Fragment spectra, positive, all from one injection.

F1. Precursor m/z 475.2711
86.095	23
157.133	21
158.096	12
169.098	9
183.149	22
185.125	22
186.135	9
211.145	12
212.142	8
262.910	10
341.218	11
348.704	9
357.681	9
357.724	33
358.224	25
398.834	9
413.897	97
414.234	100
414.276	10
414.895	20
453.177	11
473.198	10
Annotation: Low-mass fragments fit 158.096 C11H12N+, 86.095 C5H12N+. Often a marker: 86.095 (leucine or isoleucine immonium); isomers are possible. Observed at 2.5 min.

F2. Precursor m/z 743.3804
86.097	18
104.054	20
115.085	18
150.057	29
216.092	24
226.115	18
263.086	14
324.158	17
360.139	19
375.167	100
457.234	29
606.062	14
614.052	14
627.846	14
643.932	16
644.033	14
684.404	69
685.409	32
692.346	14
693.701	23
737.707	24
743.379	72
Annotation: Low-mass fragments fit 115.085 C5H11N2O+, 86.097 C5H12N+. Often a marker: 86.097 (leucine or isoleucine immonium); isomers are possible. Observed at 2.8 min.

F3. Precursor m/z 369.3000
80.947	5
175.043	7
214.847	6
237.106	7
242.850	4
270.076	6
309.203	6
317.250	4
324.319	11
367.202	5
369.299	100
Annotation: Composition C20H42NaO4+; not identified further. This ion alone may not settle the call. Observed at 5.3 min.

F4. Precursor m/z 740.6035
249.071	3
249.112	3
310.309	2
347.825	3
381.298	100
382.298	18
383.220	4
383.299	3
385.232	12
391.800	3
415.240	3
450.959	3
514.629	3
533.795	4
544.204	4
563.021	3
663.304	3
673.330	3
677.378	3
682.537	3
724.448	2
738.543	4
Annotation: Best ion formula, uncertain: C42H84NaO8+. What was isolated is the M+1 isotope of that ion. Observed at 5.6 min.

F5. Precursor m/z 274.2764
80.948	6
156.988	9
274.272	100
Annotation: Best ion formula, uncertain: C16H36NO2+. This scan alone may not settle the call. Observed at 6.7 min.

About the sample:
Sample origin: Homo sapiens
Mass spectrometer: maXis
Data set: DrugMetabolism
Accession: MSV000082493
